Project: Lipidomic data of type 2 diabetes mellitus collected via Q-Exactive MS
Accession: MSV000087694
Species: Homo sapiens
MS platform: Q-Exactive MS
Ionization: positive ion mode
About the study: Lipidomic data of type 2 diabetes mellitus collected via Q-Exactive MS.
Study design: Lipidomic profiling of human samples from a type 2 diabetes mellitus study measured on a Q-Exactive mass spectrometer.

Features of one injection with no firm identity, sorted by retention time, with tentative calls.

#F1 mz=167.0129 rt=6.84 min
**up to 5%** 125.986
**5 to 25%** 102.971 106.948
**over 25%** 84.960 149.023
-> Likely inorganic or metal-containing ion. Confidence 0.80.

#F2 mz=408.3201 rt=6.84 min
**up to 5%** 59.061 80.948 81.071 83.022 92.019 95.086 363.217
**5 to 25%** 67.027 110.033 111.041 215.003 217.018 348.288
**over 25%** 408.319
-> Small ions: 95.086 C7H11+, 81.071 C6H9+, 59.061 C2H7N2+.

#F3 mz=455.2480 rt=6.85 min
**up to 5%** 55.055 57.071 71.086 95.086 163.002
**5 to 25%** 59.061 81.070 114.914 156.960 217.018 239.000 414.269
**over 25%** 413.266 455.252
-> Small ions: 95.086 C7H11+, 81.070 C6H9+, 71.086 C5H11+, 59.061 C2H7N2+.

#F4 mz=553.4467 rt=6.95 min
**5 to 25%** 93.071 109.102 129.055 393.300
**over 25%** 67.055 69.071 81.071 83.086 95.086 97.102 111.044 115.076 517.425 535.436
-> Small ions: 129.055 C6H9O3+, 115.076 C6H11O2+, 111.044 C6H7O2+, 109.102 C8H13+, 97.102 C7H13+, 95.086 C7H11+, 93.071 C7H9+, 83.086 C6H11+, 81.071 C6H9+, 69.071 C5H9+, 67.055 C5H7+.

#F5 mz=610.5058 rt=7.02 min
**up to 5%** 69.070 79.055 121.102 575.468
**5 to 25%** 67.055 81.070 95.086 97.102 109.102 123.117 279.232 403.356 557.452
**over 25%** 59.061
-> Composition C36H68NO6+; not identified further. Some main peaks are unassigned, so the spectrum may be mixed.

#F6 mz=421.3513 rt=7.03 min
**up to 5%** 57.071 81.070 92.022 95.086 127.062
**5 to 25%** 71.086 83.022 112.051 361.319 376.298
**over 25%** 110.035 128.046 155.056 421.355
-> Small ions: 112.051 C4H6N3O+, 110.035 C4H4N3O+, 95.086 C7H11+, 81.070 C6H9+, 71.086 C5H11+.

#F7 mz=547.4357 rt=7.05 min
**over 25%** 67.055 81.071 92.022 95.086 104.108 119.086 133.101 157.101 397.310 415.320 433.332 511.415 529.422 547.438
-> Mass differences fit 2 H2O to 511.415. Small ions: 133.101 C10H13+, 119.086 C9H11+, 104.108 C5H14NO+, 95.086 C7H11+, 81.071 C6H9+, 67.055 C5H7+. Possible markers: 104.108 (choline).

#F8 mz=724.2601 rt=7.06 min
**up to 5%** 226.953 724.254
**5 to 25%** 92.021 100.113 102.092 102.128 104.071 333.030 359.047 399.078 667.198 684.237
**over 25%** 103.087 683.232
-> Small ions: 104.071 C4H10NO2+, 103.087 C4H11N2O+, 102.128 C6H16N+, 102.092 C5H12NO+, 100.113 C6H14N+.

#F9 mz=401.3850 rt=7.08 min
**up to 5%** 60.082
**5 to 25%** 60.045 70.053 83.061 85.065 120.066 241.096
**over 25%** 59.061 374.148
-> Small ions: 120.066 C4H10NO3+, 85.065 C5H9O+, 83.061 C4H7N2+.

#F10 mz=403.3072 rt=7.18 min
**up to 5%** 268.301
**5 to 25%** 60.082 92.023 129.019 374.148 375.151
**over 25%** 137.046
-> Candidate ion formulas, none certain: C23H39N4O2+ (49% of fragment height). Small ions: 137.046 C5H5N4O+, 129.019 C5H5O4+.

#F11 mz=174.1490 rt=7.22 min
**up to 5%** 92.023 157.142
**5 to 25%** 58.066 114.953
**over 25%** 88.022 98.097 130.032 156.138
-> Composition C9H20NO2+; not identified further. Confidence 1.00.
Structure candidates for C9H21NO3 [M+H-H2O]+, most likely first: Triisopropanolamine, CC(O)CN(CC(C)O)CC(C)O: 0.30; something else: 0.70
Annotated peaks: 58.066 C3H8N+; 98.097 C6H12N+ loss of C3H8O2; 156.138 C9H18NO+ loss of H2O

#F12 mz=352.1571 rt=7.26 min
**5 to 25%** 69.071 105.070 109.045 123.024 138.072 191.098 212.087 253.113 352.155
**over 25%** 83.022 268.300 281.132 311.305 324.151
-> Small ions: 105.070 C8H9+.

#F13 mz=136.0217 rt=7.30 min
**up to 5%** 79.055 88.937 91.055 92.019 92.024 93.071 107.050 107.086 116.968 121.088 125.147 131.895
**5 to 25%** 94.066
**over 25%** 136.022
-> No annotation.

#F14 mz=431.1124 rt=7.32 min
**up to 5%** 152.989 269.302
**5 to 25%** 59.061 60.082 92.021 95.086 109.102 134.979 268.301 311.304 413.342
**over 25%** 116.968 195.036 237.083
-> Small ions: 109.102 C8H13+, 95.086 C7H11+.

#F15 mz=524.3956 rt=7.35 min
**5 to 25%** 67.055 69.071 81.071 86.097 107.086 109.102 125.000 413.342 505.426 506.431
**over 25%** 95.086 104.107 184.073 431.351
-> Small ions: 109.102 C8H13+, 107.086 C8H11+, 104.107 C5H14NO+, 95.086 C7H11+, 86.097 C5H12N+, 81.071 C6H9+, 69.071 C5H9+, 67.055 C5H7+. Possible markers: 104.107 (choline).

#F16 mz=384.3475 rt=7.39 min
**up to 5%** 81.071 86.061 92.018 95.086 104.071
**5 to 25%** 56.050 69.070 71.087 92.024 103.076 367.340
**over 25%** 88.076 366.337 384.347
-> Ion C23H46NO3+, likely [M+H]+ of C23H45NO3; structure open.

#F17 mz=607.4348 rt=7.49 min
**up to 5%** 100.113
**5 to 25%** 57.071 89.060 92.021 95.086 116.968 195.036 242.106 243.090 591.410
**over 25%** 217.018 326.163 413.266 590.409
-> Small ions: 95.086 C7H11+, 89.060 C4H9O2+.

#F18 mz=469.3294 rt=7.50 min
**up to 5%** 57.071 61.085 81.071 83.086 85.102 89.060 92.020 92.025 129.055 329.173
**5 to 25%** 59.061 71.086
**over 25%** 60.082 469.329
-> Best ion formula, uncertain: C28H46NaO4+. This scan alone may not settle the call.

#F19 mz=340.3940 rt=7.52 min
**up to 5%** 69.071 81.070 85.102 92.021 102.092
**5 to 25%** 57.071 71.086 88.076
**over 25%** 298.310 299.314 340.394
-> Best ion formula, uncertain: C23H50N+. Some main peaks are unassigned, so the spectrum may be mixed.

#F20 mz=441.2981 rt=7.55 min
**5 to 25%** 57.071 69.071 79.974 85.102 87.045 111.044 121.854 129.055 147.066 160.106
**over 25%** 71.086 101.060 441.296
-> Candidate ion formulas, none certain: C21H46O7P+ (81% of fragment height); C26H42NaO4+ (75% of fragment height). Small ions: 147.066 C6H11O4+, 129.055 C6H9O3+, 111.044 C6H7O2+, 101.060 C5H9O2+, 87.045 C4H7O2+, 85.102 C6H13+, 71.086 C5H11+, 69.071 C5H9+.

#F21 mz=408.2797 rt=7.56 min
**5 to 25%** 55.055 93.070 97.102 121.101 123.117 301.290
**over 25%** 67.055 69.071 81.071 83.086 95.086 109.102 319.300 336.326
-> Small ions: 123.117 C9H15+, 121.101 C9H13+, 109.102 C8H13+, 97.102 C7H13+, 95.086 C7H11+, 93.070 C7H9+, 83.086 C6H11+, 81.071 C6H9+, 69.071 C5H9+.

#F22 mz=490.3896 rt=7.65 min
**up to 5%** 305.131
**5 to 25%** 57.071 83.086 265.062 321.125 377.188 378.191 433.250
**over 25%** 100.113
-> Ion C30H52NO4+, likely [M+H]+ of C30H51NO4; structure open. Likely class: Steroids and steroid derivatives. Confidence 0.71.
Annotated peaks: 57.071 C4H9+; 83.086 C6H11+; 100.113 C6H14N+

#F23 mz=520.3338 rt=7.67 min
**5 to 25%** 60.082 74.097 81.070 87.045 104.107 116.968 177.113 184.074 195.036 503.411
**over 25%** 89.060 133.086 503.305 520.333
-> [M+NH4]+ of C22H46O12; a weak lead is undecaethylene glycol, OCCOCCOCCOCCOCCOCCOCCOCCOCCOCCOCCO or something close to it. Confidence 0.69.
Structure candidates for C22H46O12 [M+NH4]+, most likely first: undecaethylene glycol, OCCOCCOCCOCCOCCOCCOCCOCCOCCOCCOCCO: 0.35; something else: 0.65
Annotated peaks: 81.070 C6H9+; 87.045 C4H7O2+; 89.060 C4H9O2+; 133.086 C6H13O3+; 177.113 C8H17O4+; 184.074 C9H12O4+•; 520.333 C22H50NO12+ precursor

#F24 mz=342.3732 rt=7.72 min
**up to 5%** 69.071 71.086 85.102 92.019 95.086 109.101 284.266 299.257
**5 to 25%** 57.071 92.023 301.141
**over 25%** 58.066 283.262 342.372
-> Small ions: 95.086 C7H11+, 85.102 C6H13+, 71.086 C5H11+.

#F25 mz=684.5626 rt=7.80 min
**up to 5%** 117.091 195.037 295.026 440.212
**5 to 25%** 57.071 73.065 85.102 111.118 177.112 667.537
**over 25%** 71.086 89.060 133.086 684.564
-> [M+NH4]+ of C36H74O10; a weak lead is CCCCCCCCCCCCCCCCCCOCCOCCOCCOCCOCCOCCOCCOCCOCCO or something close to it. Likely class: Organooxygen compounds. Confidence 0.53.
Structure candidates for C36H74O10 [M+NH4]+, most likely first: CCCCCCCCCCCCCCCCCCOCCOCCOCCOCCOCCOCCOCCOCCOCCO: 0.53; something else: 0.47
Annotated peaks: 57.071 C4H9+; 71.086 C5H11+; 73.065 C4H9O+; 85.102 C6H13+; 111.118 C8H15+; 117.091 C6H13O2+; 667.537 C36H75O10+ loss of NH3; 684.564 C36H78NO10+ precursor

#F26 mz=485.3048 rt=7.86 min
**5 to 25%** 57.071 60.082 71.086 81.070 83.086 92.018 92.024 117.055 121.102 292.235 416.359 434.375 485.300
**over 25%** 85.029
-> Small ions: 121.102 C9H13+, 117.055 C5H9O3+, 92.024 C4H2N3+, 85.029 C4H5O2+, 83.086 C6H11+, 81.070 C6H9+, 71.086 C5H11+, 60.082 C3H10N+. Possible markers: 85.029 (the acylcarnitine marker).

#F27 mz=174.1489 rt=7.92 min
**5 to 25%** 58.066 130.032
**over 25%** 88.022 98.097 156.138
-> Composition C9H20NO2+; not identified further. Confidence 1.00.
Structure candidates for C9H21NO3 [M+H-H2O]+, most likely first: Triisopropanolamine, CC(O)CN(CC(C)O)CC(C)O: 0.30; something else: 0.70
Annotated peaks: 58.066 C3H8N+; 98.097 C6H12N+ loss of C3H8O2; 156.138 C9H18NO+ loss of H2O

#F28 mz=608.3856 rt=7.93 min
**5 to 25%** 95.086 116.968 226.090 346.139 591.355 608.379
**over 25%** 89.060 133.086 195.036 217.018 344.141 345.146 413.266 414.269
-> Composition C26H58NO14+; not identified further.

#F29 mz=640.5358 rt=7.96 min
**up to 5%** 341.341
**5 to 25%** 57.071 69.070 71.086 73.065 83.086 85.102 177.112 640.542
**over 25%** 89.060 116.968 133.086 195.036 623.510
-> Ion C34H74NO9+, likely [M+NH4]+ of C34H70O9; structure open. Likely class: Organooxygen compounds. Confidence 0.99.
Structure candidates for C34H70O9 [M+NH4]+, most likely first: CCCCCCCCCCCCCCCCCCOCCOCCOCCOCCOCCOCCOCCOCCO: 0.30; something else: 0.70
Annotated peaks: 57.071 C4H9+; 69.070 C5H9+; 71.086 C5H11+; 73.065 C4H9O+; 83.086 C6H11+; 85.102 C6H13+; 623.510 C34H71O9+ loss of NH3; 640.542 C34H74NO9+ precursor
